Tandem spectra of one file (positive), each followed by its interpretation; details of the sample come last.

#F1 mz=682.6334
126.084 3
128.105 7
133.101 10 C10H13+
135.117 4 C10H15+
136.109 3
141.127 3
163.149 7 C12H19+
198.230 3
245.221 4
250.248 6
251.244 3
262.242 12
262.254 48 C18H32N+
263.244 11
263.256 5
280.257 18
280.272 16
281.263 4
281.279 5
289.854 4
298.267 13
298.284 5
316.265 3
384.382 4 C24H50NO2+
429.380 4
628.596 4 C42H78NO2+ loss of 3 H2O
646.608 25 C42H80NO3+ loss of 2 H2O
647.443 3
647.585 3
647.615 15
664.625 100 C42H82NO4+ loss of H2O
665.610 50 C42H81O5+ loss of NH3
665.658 6
666.617 6
666.637 9
682.630 18 C42H84NO5+ (precursor)
-> Best ion formula, uncertain: C42H84NO5+. Likely class: Sphingolipids. RT = 5.7 min CE 20.

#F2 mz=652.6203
101.098 2
109.108 7
124.124 3
133.099 2
136.106 3
137.106 6
143.102 2
162.155 2
203.183 2
235.216 2
238.183 3
246.244 3
262.256 22
263.238 5 C18H31O+
263.254 8
263.972 4
280.254 17
281.282 3
295.276 3
298.249 3
298.274 20 C18H36NO2+
316.265 5 C21H34NO+
354.368 4
354.391 10
355.377 7
364.302 3
450.418 2
616.604 3
617.599 4
634.611 100 C41H80NO3+ loss of H2O
635.544 3
635.599 12 C41H79O4+ loss of NH3
635.644 11
635.711 4
636.616 3
652.628 35 C41H82NO4+ (precursor)
-> Likely the lipid Cer 41:1;O3 (C41H81NO4, [M+H]+). RT = 5.7 min CE 20.

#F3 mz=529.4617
119.049 6 C8H7O+
147.044 100 C9H7O2+
148.049 11
165.054 41 C9H9O3+
166.056 3
-> [M+H]+ of C35H60O3; a weak lead is hexacosyl (E)-3-(4-hydroxyphenyl)prop-2-enoate, CCCCCCCCCCCCCCCCCCCCCCCCCCOC(=O)C=Cc1ccc(O)cc1 or something close to it. Likely class: Cinnamic acids and derivatives. RT = 5.9 min CE 20.
Chance of each structure for C35H60O3 [M+H]+: hexacosyl (E)-3-(4-hydroxyphenyl)prop-2-enoate, CCCCCCCCCCCCCCCCCCCCCCCCCCOC(=O)C=Cc1ccc(O)cc1 (51%); not listed (49%)

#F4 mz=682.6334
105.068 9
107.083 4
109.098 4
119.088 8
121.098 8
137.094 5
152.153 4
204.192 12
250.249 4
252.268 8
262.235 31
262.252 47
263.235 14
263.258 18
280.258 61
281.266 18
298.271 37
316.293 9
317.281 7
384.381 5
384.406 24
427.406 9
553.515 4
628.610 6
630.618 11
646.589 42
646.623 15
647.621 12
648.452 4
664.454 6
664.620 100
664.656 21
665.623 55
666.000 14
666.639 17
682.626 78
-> Tentatively the lipid Cer 42:1;O4 (C42H83NO5, [M+H]+). RT = 5.7 min CE 20.

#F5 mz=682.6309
109.099 4
121.100 3
133.104 6
137.134 2
161.122 2
169.140 3
245.225 2
246.234 3
262.254 27 C18H32N+
263.240 19
263.271 2
264.244 2
269.280 4
280.262 39 C18H34NO+
280.274 15
281.268 7
298.272 12 C18H36NO2+
367.260 2
378.374 3
384.379 2
384.394 2
438.409 12
456.411 2
616.628 2
628.575 6
628.621 2
629.605 6 C39H81O5+ loss of C3H3N
646.619 15 C42H80NO3+ loss of 2 H2O
647.572 2
647.618 11
664.621 100 C42H82NO4+ loss of H2O
665.611 17 C42H81O5+ loss of NH3
665.641 19
666.614 5
666.637 10
682.629 42 C42H84NO5+ (precursor)
-> Tentatively the lipid Cer 42:1;O4 (C42H83NO5, [M+H]+). RT = 5.7 min CE 20.

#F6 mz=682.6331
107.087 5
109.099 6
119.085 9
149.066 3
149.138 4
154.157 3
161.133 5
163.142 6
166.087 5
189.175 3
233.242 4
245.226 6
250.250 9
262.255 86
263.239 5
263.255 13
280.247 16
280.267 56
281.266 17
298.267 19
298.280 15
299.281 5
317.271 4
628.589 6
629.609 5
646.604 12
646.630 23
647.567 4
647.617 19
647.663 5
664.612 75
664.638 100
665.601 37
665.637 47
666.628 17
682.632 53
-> Composition C42H84NO5+; not identified further. A better scan would help confirm this. Some main peaks are unassigned, so the spectrum may be mixed. RT = 5.7 min CE 20.

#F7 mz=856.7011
109.099 1
121.102 1
135.119 8 C10H15+
147.116 4 C11H15+
149.135 2
151.151 1
161.132 6 C12H17+
165.158 1
175.156 6
179.180 2
187.145 1
189.161 5
203.173 2
203.183 1
207.215 2
215.181 3
217.190 2
229.188 2
243.211 4
257.225 2
261.260 3
275.269 1
287.278 1
299.273 1
301.295 1
315.304 2
371.252 3
389.275 2
390.277 1
397.381 100 C29H49+
398.249 2
398.383 41
399.383 6
407.281 4
425.285 1
856.702 4 C53H94NO7+ (precursor)
-> [M+NH4]+ of C53H90O7; a weak lead is CCCCCC=CCC=CCCCCCCCC(=O)OCC1OC(OC2CCC3(C)C(=CCC4C3CCC3(C)C(C(C)CCC(CC)C(C)C)CCC43)C2)C(O)C(O)C1O or something close to it. Likely class: Steroids and steroid derivatives. RT = 5.9 min CE 20.
Chance of each structure for C53H90O7 [M+NH4]+: CCCCCC=CCC=CCCCCCCCC(=O)OCC1OC(OC2CCC3(C)C(=CCC4C3CCC3(C)C(C(C)CCC(CC)C(C)C)CCC43)C2)C(O)C(O)C1O (63%); CCCCCC=CCC=CCCCCCCCC(=O)OC1C(O)C(CO)OC(OC2CCC3(C)C(=CCC4C3CCC3(C)C(C(C)CCC(CC)C(C)C)CCC43)C2)C1O (9%); not listed (28%)

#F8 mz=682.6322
107.093 5
109.100 4 C8H13+
111.081 5 C7H11O+
112.081 4
119.083 7
121.103 4
166.101 5
235.213 4
250.249 4
262.247 38
262.286 4
263.230 5
263.255 7
263.267 6
280.262 36 C18H34NO+
281.256 6
298.269 13
298.288 13
299.254 4
316.296 6
385.392 5
427.423 5
627.609 8
629.644 3
645.610 5
646.608 27 C42H80NO3+ loss of 2 H2O
647.587 5
647.621 7
664.566 5
664.619 100 C42H82NO4+ loss of H2O
664.641 53
664.732 4
665.543 4
665.630 59
666.625 10
682.631 26 C42H84NO5+ (precursor)
-> Tentatively the lipid Cer 42:1;O4 (C42H83NO5, [M+H]+). RT = 5.7 min CE 20.

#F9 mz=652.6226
109.111 4
110.099 3
113.137 3
135.104 4
149.131 5 C11H17+
164.152 3
187.074 3
233.190 4 C16H25O+
239.226 5
245.228 13 C18H29+
250.261 5
262.253 31 C18H32N+
268.273 3
280.255 9
280.270 16
281.270 4
291.199 3
298.270 22
298.288 10
299.270 7
300.297 3
316.287 6 C18H38NO3+
338.280 10
399.371 3
405.348 3
596.042 6
598.570 7
616.583 7
616.620 13
617.595 10
634.609 100 C41H80NO3+ loss of H2O
635.583 8
635.615 23
636.608 8
637.618 7
652.615 18
-> Best ion formula, uncertain: C41H82NO4+. RT = 5.7 min CE 20.

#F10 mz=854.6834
109.099 5
111.044 3
121.100 6 C9H13+
125.128 2
135.113 6
135.121 3
147.117 16 C11H15+
148.116 3
151.150 5
161.133 9 C12H17+
163.145 3
175.145 3
176.151 3
179.179 3
188.150 3
189.102 2
189.159 4
215.165 3
215.184 5
219.219 3
241.194 2
257.229 3
261.255 8 C19H33+
262.252 6 C18H32N+
297.257 6 C22H33+
299.279 3
315.302 3
316.303 2
333.993 3
387.244 3
397.384 100 C29H49+
398.377 40 C28H48N+
405.260 3
408.279 4
423.274 2
489.438 3
-> Best ion formula, uncertain: C53H92NO7+. Likely class: Steroids and steroid derivatives. RT = 5.7 min CE 20.

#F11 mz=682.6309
107.090 2
109.102 3
119.087 8 C9H11+
121.103 5 C9H13+
133.094 2
133.104 10
147.117 4 C11H15+
161.134 3
162.137 2
191.178 3
220.809 5
238.247 2
250.255 6 C17H32N+
262.255 28 C18H32N+
263.232 4
263.248 14
263.266 2
264.246 2
268.247 3
280.252 26
281.273 3
298.276 9 C18H36NO2+
384.397 2
616.621 4
628.574 4
628.607 4
646.585 10
646.621 19 C42H80NO3+ loss of 2 H2O
647.617 4
648.606 3
664.559 4
664.622 100 C42H82NO4+ loss of H2O
665.513 2
665.623 51
666.618 6
682.632 23 C42H84NO5+ (precursor)
-> Ion C42H84NO5+, likely [M+H]+ of C42H83NO5; structure open. Likely class: Sphingolipids. RT = 5.7 min CE 20.

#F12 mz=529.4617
119.044 2
147.009 2
147.019 1
147.044 100 C9H7O2+
148.046 10
165.056 45 C9H9O3+
166.059 6
-> [M+H]+ of C35H60O3; a weak lead is hexacosyl (E)-3-(4-hydroxyphenyl)prop-2-enoate, CCCCCCCCCCCCCCCCCCCCCCCCCCOC(=O)C=Cc1ccc(O)cc1 or something close to it. Likely class: Cinnamic acids and derivatives. RT = 5.9 min CE 20.
Chance of each structure for C35H60O3 [M+H]+: hexacosyl (E)-3-(4-hydroxyphenyl)prop-2-enoate, CCCCCCCCCCCCCCCCCCCCCCCCCCOC(=O)C=Cc1ccc(O)cc1 (51%); not listed (49%)

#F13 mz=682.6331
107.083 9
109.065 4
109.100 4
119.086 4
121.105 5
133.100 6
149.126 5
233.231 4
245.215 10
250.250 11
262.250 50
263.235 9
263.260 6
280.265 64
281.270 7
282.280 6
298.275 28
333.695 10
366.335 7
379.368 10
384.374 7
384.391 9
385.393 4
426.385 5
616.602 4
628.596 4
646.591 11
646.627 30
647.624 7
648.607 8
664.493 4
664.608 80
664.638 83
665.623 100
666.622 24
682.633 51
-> Composition C42H84NO5+; not identified further. A better scan would help confirm this. Some main peaks are unassigned, so the spectrum may be mixed. RT = 5.7 min CE 20.

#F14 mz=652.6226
105.072 5
113.038 6 C9H5+
113.103 13
119.086 10 C9H11+
123.120 7
177.167 12
189.163 12 C14H21+
191.146 5
195.208 5
217.205 5
235.237 5
236.249 6
237.219 18 C16H29O+
245.216 5
250.236 5
251.228 5
262.254 36 C18H32N+
264.260 6
280.261 10 C18H34NO+
298.273 30 C18H36NO2+
298.287 7
299.284 13
316.279 15
354.362 20
354.381 20
355.399 11
616.591 17
617.592 14 C41H77O3+ loss of H2O + NH3
618.631 10
634.558 11
634.589 60
634.625 90
635.618 100
636.611 8
640.485 5
652.622 65 C41H82NO4+ (precursor)
-> Best ion formula, uncertain: C41H82NO4+. A better scan would help confirm this. RT = 5.7 min CE 20.

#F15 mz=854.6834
121.103 2
135.119 13
137.134 5
147.117 12 C11H15+
149.135 5
161.135 11
163.148 2
173.127 2
175.140 2
175.150 3
189.160 2
190.164 9
203.188 3
215.173 3
215.185 2
229.183 2
241.189 17
243.202 22
247.244 3
257.223 4
261.261 3
289.289 2
299.267 2
299.279 3
302.292 2
315.273 3
388.268 2
397.381 100 C29H49+
398.363 4 C24H48NO3+
398.386 26
399.381 3
399.404 5
405.270 4
424.285 3
427.318 3
599.509 2
-> [M+NH4]+ of C53H88O7; probably CCC=CCC=CCC=CCCCCCCCC(=O)OCC1OC(OC2CCC3(C)C(=CCC4C3CCC3(C)C(C(C)CCC(CC)C(C)C)CCC43)C2)C(O)C(O)C1O or a near isomer. Likely class: Steroids and steroid derivatives. RT = 5.7 min CE 20.
Chance of each structure for C53H88O7 [M+NH4]+: CCC=CCC=CCC=CCCCCCCCC(=O)OCC1OC(OC2CCC3(C)C(=CCC4C3CCC3(C)C(C(C)CCC(CC)C(C)C)CCC43)C2)C(O)C(O)C1O (12%); not listed (88%)

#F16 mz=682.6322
107.085 6 C8H11+
123.121 6
125.098 6 C8H13O+
126.126 5 C8H16N+
133.106 20
149.126 10
165.089 10 C10H13O2+
165.098 8
166.108 8 C6H16NO4+
205.118 7
233.230 5
237.224 15 C16H29O+
238.253 13 C16H32N+
245.220 13
262.254 54 C18H32N+
263.253 16
280.258 56
280.278 8
281.253 5
281.266 5
298.268 44
332.340 5
380.398 5
384.377 9
390.359 13 C22H48NO4+
426.376 53
646.618 21 C42H80NO3+ loss of 2 H2O
647.616 10
648.630 12
664.575 21
664.619 100 C42H82NO4+ loss of H2O
664.649 20
665.594 9
665.632 38
666.623 12
682.640 40 C42H84NO5+ (precursor)
-> Tentatively the lipid Cer 42:1;O4 (C42H83NO5, [M+H]+). RT = 5.7 min CE 20.

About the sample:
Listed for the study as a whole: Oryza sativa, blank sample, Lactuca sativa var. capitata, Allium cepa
Acquired on: Waters Xevo G2 Q-Tof
Run details: tissue: calyx; organism: Fragaria x ananassa
Data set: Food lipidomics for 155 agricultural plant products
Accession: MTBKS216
